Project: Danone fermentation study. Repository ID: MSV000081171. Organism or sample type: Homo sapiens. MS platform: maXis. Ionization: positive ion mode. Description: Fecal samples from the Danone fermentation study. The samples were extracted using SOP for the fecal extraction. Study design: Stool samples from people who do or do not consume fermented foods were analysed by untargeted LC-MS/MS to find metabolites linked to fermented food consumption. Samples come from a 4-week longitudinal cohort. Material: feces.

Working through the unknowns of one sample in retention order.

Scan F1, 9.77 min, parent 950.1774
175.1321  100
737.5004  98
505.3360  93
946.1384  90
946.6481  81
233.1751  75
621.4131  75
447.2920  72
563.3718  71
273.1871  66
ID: No annotation.

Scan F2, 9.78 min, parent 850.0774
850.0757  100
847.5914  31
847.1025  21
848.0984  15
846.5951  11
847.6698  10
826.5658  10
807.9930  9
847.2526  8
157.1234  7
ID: No confident match or formula.

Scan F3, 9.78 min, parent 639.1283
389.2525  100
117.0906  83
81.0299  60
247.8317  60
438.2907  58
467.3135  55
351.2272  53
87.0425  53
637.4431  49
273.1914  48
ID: No annotation.

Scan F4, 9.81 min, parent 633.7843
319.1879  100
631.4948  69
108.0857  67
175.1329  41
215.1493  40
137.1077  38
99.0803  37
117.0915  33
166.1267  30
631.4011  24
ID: Low-mass fragments fit 137.1077 C8H13N2+, 117.0915 C6H13O2+.

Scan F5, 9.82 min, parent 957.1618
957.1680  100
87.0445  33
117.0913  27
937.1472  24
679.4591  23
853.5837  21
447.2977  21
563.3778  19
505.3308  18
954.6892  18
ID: Low-mass fragments fit 117.0913 C6H13O2+, 87.0445 C4H7O2+.

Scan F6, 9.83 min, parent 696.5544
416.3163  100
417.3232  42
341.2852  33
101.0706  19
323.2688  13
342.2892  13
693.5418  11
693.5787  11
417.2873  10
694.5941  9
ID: Ion formula probably C44H74NO5+. This scan alone may not settle the call. (p = 0.87).
Fragment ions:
- 341.2852 C24H37O+
- 416.3163 C26H42NO3+
- 417.2873 C25H39NO4+•
- 417.3232 C26H43NO3+•
Ranked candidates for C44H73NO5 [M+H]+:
- CCCCCC=CCC=CCCCCCCCC(=O)OC1CCC2(C)C(CCC3C2CCC2(C)C(C(C)CCC(=O)NCC(=O)O)CCC32)C1 (0.17)
- not listed (0.83)

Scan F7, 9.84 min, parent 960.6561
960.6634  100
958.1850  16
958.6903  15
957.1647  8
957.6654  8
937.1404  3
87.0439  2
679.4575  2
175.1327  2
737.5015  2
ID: Low-mass fragments fit 87.0439 C4H7O2+.

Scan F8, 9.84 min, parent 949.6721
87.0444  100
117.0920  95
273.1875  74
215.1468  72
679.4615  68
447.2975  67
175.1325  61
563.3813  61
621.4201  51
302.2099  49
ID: Low-mass fragments fit 87.0444 C4H7O2+.

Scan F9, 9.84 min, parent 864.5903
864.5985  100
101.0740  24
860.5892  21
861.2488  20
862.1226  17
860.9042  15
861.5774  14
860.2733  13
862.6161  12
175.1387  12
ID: No annotation.

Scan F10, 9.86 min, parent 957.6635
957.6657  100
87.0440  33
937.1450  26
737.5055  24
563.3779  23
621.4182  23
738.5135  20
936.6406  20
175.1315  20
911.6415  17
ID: Low-mass fragments fit 87.0440 C4H7O2+.

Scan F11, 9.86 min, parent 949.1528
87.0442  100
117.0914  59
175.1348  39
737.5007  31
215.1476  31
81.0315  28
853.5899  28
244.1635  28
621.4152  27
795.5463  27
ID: Low-mass fragments fit 117.0914 C6H13O2+, 87.0442 C4H7O2+.

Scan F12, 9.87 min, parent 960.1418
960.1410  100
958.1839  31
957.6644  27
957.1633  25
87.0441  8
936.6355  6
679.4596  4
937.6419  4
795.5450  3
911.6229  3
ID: Low-mass fragments fit 87.0441 C4H7O2+.

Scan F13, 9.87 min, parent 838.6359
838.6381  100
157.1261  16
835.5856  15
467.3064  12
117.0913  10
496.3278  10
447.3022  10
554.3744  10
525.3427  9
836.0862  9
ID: Ion formula probably C46H89NNaO10+. Another ion of the same compound would help confirm this.

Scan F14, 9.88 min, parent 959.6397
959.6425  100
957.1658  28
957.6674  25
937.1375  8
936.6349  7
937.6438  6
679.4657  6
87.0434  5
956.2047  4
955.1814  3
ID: Not annotated.

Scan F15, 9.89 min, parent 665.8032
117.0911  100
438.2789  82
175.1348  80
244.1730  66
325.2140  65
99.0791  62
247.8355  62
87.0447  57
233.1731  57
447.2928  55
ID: Likely inorganic or metal-containing ion. This scan alone may not settle the call. (p = 0.78)

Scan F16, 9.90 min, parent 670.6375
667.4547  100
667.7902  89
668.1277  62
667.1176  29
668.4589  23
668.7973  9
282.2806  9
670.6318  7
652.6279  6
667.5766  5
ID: Ion formula probably C41H84NO5+. Some main peaks are unassigned, so the spectrum may be mixed.

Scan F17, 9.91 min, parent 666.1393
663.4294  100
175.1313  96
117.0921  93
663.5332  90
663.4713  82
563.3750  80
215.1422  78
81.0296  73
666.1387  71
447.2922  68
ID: Likely inorganic or metal-containing ion. This scan alone may not settle the call. (p = 0.77)

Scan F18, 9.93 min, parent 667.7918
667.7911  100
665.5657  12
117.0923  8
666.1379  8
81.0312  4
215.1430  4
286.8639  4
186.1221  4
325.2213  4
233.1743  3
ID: Likely inorganic or metal-containing ion. This scan alone may not settle the call. (p = 0.78)

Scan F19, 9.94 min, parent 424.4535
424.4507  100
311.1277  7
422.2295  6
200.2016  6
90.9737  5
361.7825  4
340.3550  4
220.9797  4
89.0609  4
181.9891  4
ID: Ion formula probably C28H58NO+. This scan alone may not settle the call.

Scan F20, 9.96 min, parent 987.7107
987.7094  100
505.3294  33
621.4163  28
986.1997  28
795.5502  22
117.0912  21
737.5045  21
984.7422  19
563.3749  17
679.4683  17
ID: Low-mass fragments fit 117.0912 C6H13O2+.

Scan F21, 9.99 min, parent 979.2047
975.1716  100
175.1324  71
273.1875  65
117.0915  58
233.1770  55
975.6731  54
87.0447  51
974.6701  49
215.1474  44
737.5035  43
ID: Low-mass fragments fit 117.0915 C6H13O2+, 87.0447 C4H7O2+.

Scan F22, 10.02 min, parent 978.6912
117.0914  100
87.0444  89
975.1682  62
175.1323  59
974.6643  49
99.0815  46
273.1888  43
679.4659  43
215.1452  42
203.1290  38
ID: Low-mass fragments fit 117.0914 C6H13O2+, 87.0444 C4H7O2+.

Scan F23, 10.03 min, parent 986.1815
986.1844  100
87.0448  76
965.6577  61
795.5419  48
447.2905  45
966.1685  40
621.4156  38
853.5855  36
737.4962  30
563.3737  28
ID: Low-mass fragments fit 87.0448 C4H7O2+.

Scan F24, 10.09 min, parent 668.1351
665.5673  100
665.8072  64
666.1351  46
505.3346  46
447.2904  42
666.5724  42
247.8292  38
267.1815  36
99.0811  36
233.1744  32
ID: Low-mass fragments fit 99.0811 C6H11O+.

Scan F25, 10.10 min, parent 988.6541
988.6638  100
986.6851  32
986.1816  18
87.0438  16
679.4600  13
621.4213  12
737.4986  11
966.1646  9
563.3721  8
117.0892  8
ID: Low-mass fragments fit 87.0438 C4H7O2+.

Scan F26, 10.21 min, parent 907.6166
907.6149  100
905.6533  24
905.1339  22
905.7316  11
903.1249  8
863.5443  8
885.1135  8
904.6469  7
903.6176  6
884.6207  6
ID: Unassigned.

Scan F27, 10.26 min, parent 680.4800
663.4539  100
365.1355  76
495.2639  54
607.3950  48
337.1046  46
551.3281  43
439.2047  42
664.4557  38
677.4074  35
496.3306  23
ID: Ion formula probably C42H67NO4P+. This scan alone may not settle the call.

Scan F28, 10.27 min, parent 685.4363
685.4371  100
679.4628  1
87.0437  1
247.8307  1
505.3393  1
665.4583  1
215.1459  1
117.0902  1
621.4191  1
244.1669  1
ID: Ion formula probably C42H63NaO4P+. Another ion of the same compound would help confirm this.

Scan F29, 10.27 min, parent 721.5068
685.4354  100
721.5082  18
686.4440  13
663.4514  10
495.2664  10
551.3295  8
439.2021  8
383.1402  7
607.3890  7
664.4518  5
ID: Ion formula probably C44H70N2O4P+. Another ion of the same compound would help confirm this. Some main peaks are unassigned, so the spectrum may be mixed.

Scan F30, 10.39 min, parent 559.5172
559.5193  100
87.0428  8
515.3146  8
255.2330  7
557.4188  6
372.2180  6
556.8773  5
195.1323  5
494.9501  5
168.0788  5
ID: Ion formula C34H68N2NaO2+; adduct and structure open. Another ion of the same compound would help confirm this.

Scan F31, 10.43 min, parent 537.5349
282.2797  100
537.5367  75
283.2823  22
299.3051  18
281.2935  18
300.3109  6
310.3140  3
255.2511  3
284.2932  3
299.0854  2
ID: [M+H]+ of C34H68N2O2; a weak lead is N-[2-(hexadecanoylamino)ethyl]hexadecanamide, CCCCCCCCCCCCCCCC(=O)NCCNC(=O)CCCCCCCCCCCCCCC or something close to it. This scan alone may not settle the call. (p = 0.70).
Fragment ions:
- 282.2797 C18H36NO+
- 299.3051 C18H39N2O+
- 537.5367 precursor
Ranked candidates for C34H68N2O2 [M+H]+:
- N-[2-(hexadecanoylamino)ethyl]hexadecanamide, CCCCCCCCCCCCCCCC(=O)NCCNC(=O)CCCCCCCCCCCCCCC (0.70)
- not listed (0.30)

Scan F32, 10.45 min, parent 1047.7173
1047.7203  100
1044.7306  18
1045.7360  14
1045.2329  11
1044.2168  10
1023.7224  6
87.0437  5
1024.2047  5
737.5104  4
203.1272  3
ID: Low-mass fragments fit 87.0437 C4H7O2+.

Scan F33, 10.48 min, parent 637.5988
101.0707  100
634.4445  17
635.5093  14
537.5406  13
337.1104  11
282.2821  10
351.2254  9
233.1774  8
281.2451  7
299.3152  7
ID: Likely inorganic or metal-containing ion. This scan alone may not settle the call. (p = 0.76)

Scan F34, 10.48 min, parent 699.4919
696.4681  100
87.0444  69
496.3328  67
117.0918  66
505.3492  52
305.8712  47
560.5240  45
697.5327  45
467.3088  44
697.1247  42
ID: Low-mass fragments fit 117.0918 C6H13O2+, 87.0444 C4H7O2+.
